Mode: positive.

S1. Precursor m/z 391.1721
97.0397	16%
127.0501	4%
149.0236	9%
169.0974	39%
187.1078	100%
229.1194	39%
Best ion formula, uncertain: C16H27N2O9+. Another ion of the same compound would help confirm this. Retention 110 s.
Peak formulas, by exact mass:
  229.1194 C10H17N2O4+
  187.1078 C8H15N2O3+
  169.0974 C8H13N2O2+
  149.0236 C8H5O3+
  97.0397 C4H5N2O+

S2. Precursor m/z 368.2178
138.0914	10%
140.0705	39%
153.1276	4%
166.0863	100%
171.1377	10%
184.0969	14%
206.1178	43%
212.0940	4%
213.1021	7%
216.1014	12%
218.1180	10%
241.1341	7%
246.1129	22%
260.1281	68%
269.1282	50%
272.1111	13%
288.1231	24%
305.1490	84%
Ranked ion formulas (unconfirmed): C18H30N3O5+ 0.26. Retention 111 s.

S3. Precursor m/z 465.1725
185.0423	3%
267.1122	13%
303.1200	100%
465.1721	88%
Best ion formula, uncertain: C21H30NaO10+. A better scan would help confirm this. Retention 118 s.
Peak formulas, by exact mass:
  465.1721 C21H30NaO10+ (precursor)
  303.1200 C15H20NaO5+

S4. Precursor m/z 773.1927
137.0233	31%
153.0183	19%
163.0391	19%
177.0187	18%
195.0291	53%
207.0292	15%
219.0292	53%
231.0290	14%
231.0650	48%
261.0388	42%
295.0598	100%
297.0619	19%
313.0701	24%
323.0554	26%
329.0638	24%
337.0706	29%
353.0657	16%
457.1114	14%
C36H37O19+; most likely C36H36O19 as [M+H]+. No structure assigned. Retention 122 s.
Peak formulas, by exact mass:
  457.1114 C23H21O10+
  353.0657 C19H13O7+
  337.0706 C19H13O6+
  323.0554 C18H11O6+
  313.0701 C17H13O6+
  295.0598 C17H11O5+
  261.0388 C13H9O6+
  231.0650 C13H11O4+
  231.0290 C12H7O5+
  219.0292 C11H7O5+
  207.0292 C10H7O5+
  195.0291 C9H7O5+
  177.0187 C9H5O4+
  163.0391 C9H7O3+
  153.0183 C7H5O4+
  137.0233 C7H5O3+

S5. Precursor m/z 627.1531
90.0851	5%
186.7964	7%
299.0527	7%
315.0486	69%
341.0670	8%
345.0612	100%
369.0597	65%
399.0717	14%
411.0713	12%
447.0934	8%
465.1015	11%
C27H31O17+; most likely C27H30O17 as [M+H]+. No structure assigned. Likely class: Flavonoids. Retention 123 s.
Peak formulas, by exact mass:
  465.1015 C21H21O12+
  447.0934 C21H19O11+
  399.0717 C20H15O9+
  369.0597 C19H13O8+
  345.0612 C17H13O8+
  341.0670 C18H13O7+
  315.0486 C16H11O7+

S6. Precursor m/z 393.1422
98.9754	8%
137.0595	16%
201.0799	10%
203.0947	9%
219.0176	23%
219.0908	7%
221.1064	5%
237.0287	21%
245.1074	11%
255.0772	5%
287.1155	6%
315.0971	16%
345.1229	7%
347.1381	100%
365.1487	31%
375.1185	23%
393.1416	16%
Neutral losses: CO to 365.1487, CH2O2 to 347.1381. Ranked ion formulas (unconfirmed): C20H22N2NaO5+ 0.17. Retention 125 s.

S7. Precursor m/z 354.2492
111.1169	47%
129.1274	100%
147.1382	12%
Ranked ion formulas (unconfirmed): C16H36NO7+ 0.71. The first would be C16H32O7 as [M+NH4]+. Assuming C16H36NO7+: assigned ions: 147.1382 C8H19O2+, 129.1274 C8H17O+, 111.1169 C8H15+. Retention 125 s.

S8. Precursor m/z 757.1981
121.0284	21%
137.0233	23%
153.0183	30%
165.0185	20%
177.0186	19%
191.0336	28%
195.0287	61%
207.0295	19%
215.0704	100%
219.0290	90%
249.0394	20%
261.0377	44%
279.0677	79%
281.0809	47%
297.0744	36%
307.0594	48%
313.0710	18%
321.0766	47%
Best ion formula, uncertain: C36H37O18+. Retention 128 s.
Peak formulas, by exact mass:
  321.0766 C19H13O5+
  313.0710 C17H13O6+
  307.0594 C18H11O5+
  297.0744 C17H13O5+
  281.0809 C17H13O4+
  249.0394 C12H9O6+
  219.0290 C11H7O5+
  215.0704 C13H11O3+
  207.0295 C10H7O5+
  195.0287 C9H7O5+
  191.0336 C10H7O4+
  177.0186 C9H5O4+
  165.0185 C8H5O4+
  153.0183 C7H5O4+
  137.0233 C7H5O3+
  121.0284 C7H5O2+

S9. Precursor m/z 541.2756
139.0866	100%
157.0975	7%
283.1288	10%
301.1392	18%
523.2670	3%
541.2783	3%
Ranked ion formulas (unconfirmed): C26H41N2O10+ 0.60. The first would be C26H40N2O10 as [M+H]+. Assuming C26H41N2O10+: assigned ions: 301.1392 C13H21N2O6+, 283.1288 C13H19N2O5+, 157.0975 C7H13N2O2+, 139.0866 C7H11N2O+. Retention 131 s.

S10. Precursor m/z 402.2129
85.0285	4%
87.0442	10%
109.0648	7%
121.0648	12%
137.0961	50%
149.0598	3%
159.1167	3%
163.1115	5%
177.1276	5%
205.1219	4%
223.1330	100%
Best ion formula, uncertain: C19H32NO8+. Another ion of the same compound would help confirm this. Retention 138 s.
Peak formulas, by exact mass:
  223.1330 C13H19O3+
  177.1276 C12H17O+
  163.1115 C11H15O+
  137.0961 C9H13O+
  121.0648 C8H9O+
  109.0648 C7H9O+
  87.0442 C4H7O2+

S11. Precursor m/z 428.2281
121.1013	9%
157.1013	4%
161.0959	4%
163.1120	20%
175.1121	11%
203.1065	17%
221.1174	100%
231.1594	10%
Best ion formula, uncertain: C19H35NNaO8+. Another ion of the same compound would help confirm this. Retention 141 s.
Peak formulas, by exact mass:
  231.1594 C12H23O4+
  221.1174 C13H17O3+
  203.1065 C13H15O2+
  175.1121 C12H15O+
  163.1120 C11H15O+
  121.1013 C9H13+

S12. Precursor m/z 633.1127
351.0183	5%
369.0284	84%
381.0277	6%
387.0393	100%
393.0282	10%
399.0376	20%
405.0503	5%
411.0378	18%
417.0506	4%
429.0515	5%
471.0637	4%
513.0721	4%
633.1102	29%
Ranked ion formulas (unconfirmed): C19H30NaO22+ 0.23. Retention 143 s.

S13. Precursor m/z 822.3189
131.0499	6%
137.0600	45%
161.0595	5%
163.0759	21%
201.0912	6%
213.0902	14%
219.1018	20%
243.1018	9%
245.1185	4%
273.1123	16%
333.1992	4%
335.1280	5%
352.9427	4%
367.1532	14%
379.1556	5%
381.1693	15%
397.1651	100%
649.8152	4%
C39H52NO18+; most likely C39H48O18 as [M+NH4]+. No structure assigned. Retention 168 s.
Peak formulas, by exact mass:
  397.1651 C23H25O6+
  381.1693 C23H25O5+
  379.1556 C23H23O5+
  367.1532 C22H23O5+
  335.1280 C21H19O4+
  273.1123 C16H17O4+
  243.1018 C15H15O3+
  219.1018 C13H15O3+
  213.0902 C14H13O2+
  201.0912 C13H13O2+
  163.0759 C10H11O2+
  161.0595 C10H9O2+
  137.0600 C8H9O2+
  131.0499 C9H7O+

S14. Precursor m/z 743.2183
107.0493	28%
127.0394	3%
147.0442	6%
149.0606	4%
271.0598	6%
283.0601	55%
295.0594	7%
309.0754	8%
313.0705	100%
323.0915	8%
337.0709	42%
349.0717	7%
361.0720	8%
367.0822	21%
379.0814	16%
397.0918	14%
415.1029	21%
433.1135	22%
C36H39O17+; most likely C36H38O17 as [M+H]+. No structure assigned. Likely class: Flavonoids. Retention 169 s.
Peak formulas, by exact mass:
  433.1135 C21H21O10+
  415.1029 C21H19O9+
  397.0918 C21H17O8+
  379.0814 C21H15O7+
  367.0822 C20H15O7+
  361.0720 C21H13O6+
  349.0717 C20H13O6+
  337.0709 C19H13O6+
  323.0915 C19H15O5+
  313.0705 C17H13O6+
  309.0754 C18H13O5+
  295.0594 C17H11O5+
  283.0601 C16H11O5+
  271.0598 C15H11O5+
  147.0442 C9H7O2+
  107.0493 C7H7O+

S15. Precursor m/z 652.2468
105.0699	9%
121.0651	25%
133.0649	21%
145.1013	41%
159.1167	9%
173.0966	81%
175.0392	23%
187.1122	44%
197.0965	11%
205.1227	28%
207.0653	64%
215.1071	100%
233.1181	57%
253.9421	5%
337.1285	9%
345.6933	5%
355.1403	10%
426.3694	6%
C27H42NO17+; most likely C27H38O17 as [M+NH4]+. No structure assigned. Retention 172 s.
Peak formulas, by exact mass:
  355.1403 C17H23O8+
  337.1285 C17H21O7+
  253.9421 C4NO12+
  233.1181 C14H17O3+
  215.1071 C14H15O2+
  207.0653 C11H11O4+
  205.1227 C13H17O2+
  197.0965 C14H13O+
  187.1122 C13H15O+
  175.0392 C10H7O3+
  173.0966 C12H13O+
  159.1167 C12H15+
  145.1013 C11H13+
  133.0649 C9H9O+
  121.0651 C8H9O+
  105.0699 C8H9+

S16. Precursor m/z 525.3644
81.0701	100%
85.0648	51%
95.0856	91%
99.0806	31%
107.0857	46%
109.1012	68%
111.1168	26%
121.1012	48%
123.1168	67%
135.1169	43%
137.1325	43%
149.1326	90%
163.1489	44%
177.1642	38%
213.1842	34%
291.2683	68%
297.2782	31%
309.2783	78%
By mass alone: 163.1489 C12H19+, 149.1326 C11H17+, 137.1325 C10H17+, 135.1169 C10H15+, 123.1168 C9H15+, 121.1012 C9H13+, 111.1168 C8H15+, 109.1012 C8H13+, 107.0857 C8H11+, 99.0806 C6H11O+, 95.0856 C7H11+, 81.0701 C6H9+. Ranked ion formulas (unconfirmed): C27H49N4O6+ 0.18. Retention 174 s.

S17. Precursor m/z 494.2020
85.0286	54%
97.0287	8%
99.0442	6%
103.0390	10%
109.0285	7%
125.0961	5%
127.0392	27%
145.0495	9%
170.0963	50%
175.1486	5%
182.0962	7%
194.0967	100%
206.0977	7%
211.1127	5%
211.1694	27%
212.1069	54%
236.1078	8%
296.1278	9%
Best ion formula, uncertain: C24H32NO10+. Retention 179 s.
Peak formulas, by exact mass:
  296.1278 C18H18NO3+
  236.1078 C16H14NO+
  212.1069 C14H14NO+
  211.1694 C13H23O2+
  211.1127 C15H15O+
  206.0977 C15H12N+
  194.0967 C14H12N+
  182.0962 C13H12N+
  175.1486 C13H19+
  170.0963 C12H12N+
  145.0495 C6H9O4+
  127.0392 C6H7O3+
  125.0961 C8H13O+
  109.0285 C6H5O2+
  103.0390 C4H7O3+
  99.0442 C5H7O2+
  97.0287 C5H5O2+
  85.0286 C4H5O2+

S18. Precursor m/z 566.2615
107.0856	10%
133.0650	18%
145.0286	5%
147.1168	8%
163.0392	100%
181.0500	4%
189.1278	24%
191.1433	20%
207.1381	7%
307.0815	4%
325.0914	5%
[M+NH4]+ of C28H36O11; a weak lead is CC(=O)C=CC1=C(C)C(O)C(OC2OC(COC(=O)C=Cc3ccc(O)c(O)c3)C(O)C(O)C2O)CC1(C)C or something close to it. Retention 179 s.
Peak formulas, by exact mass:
  325.0914 C15H17O8+
  307.0815 C15H15O7+
  207.1381 C13H19O2+
  191.1433 C13H19O+
  189.1278 C13H17O+
  163.0392 C9H7O3+
  147.1168 C11H15+
  145.0286 C9H5O2+
  133.0650 C9H9O+
  107.0856 C8H11+
Structure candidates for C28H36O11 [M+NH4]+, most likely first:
  CC(=O)C=CC1=C(C)C(O)C(OC2OC(COC(=O)C=Cc3ccc(O)c(O)c3)C(O)C(O)C2O)CC1(C)C, p=0.27
  CC1=CC(=O)CC(C)(C)C1(O)C=CC(C)OC1OC(COC(=O)C=Cc2ccc(O)c(O)c2)C(O)C(O)C1O, p=0.25
  something else, p=0.48

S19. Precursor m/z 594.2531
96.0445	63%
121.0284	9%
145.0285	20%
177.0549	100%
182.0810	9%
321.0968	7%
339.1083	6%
By mass alone: 96.0445 C5H6NO+. Ranked ion formulas (unconfirmed): C22H45NO15P+ 0.22; C29H40NO12+ 0.17. Retention 180 s.

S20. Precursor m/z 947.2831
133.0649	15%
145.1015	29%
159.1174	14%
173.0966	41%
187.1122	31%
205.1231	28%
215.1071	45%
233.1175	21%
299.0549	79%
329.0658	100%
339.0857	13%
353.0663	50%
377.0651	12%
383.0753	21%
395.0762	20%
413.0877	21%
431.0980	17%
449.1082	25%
By mass alone: 159.1174 C12H15+, 145.1015 C11H13+. Retention 183 s.

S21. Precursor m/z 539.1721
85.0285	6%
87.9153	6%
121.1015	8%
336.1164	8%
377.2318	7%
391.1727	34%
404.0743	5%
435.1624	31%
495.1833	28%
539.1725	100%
Neutral losses: CO2 to 495.1833. By mass alone: 121.1015 C9H13+, 85.0285 C4H5O2+. Ranked ion formulas (unconfirmed): C20H31N2O15+ 0.29. Retention 183 s.

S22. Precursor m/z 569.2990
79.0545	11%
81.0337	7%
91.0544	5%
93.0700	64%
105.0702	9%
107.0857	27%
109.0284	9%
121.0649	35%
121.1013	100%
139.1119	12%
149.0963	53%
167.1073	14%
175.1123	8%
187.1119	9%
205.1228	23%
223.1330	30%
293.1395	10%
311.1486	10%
By mass alone: 149.0963 C10H13O+, 139.1119 C9H15O+, 121.1013 C9H13+, 121.0649 C8H9O+, 107.0857 C8H11+, 105.0702 C8H9+, 93.0700 C7H9+, 81.0337 C5H5O+, 79.0545 C6H7+. Ranked ion formulas (unconfirmed): C29H45O11+ 0.16. Retention 184 s.

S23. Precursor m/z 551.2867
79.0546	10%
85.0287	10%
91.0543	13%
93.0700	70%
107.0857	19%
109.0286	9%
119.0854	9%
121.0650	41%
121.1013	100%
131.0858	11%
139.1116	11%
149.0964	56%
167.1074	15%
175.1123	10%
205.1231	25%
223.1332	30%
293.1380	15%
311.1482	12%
Best ion formula, uncertain: C29H43O10+. Retention 185 s.
Peak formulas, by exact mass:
  311.1482 C16H23O6+
  293.1380 C16H21O5+
  223.1332 C13H19O3+
  205.1231 C13H17O2+
  175.1123 C12H15O+
  167.1074 C10H15O2+
  149.0964 C10H13O+
  139.1116 C9H15O+
  131.0858 C10H11+
  121.1013 C9H13+
  121.0650 C8H9O+
  119.0854 C9H11+
  109.0286 C6H5O2+
  107.0857 C8H11+
  93.0700 C7H9+
  91.0543 C7H7+
  85.0287 C4H5O2+
  79.0546 C6H7+

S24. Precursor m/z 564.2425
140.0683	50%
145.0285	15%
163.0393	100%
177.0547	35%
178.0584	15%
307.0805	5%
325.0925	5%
C28H38NO11+; most likely C28H34O11 as [M+NH4]+. No structure assigned. Retention 188 s.
Peak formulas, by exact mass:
  325.0925 C15H17O8+
  307.0805 C15H15O7+
  177.0547 C10H9O3+
  163.0393 C9H7O3+
  145.0285 C9H5O2+

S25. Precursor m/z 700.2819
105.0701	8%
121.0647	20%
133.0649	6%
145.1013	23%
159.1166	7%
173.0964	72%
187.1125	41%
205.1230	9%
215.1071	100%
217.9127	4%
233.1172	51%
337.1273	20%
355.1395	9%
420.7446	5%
Ranked ion formulas (unconfirmed): C32H46NO16+ 0.85. The first would be C32H42O16 as [M+NH4]+. Assuming C32H46NO16+: fragment formulas: 355.1395 C17H23O8+, 337.1273 C17H21O7+, 233.1172 C14H17O3+, 215.1071 C14H15O2+, 205.1230 C13H17O2+, 187.1125 C13H15O+, 173.0964 C12H13O+, 159.1166 C12H15+, 145.1013 C11H13+, 133.0649 C9H9O+, 121.0647 C8H9O+, 105.0701 C8H9+. Retention 190 s.

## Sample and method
Organism or sample type: Cucumis melo
Mass spectrometer: Q Exactive
This injection: treatment: Bacillus FZB42; material: leaf 4
Title: bacterized plants
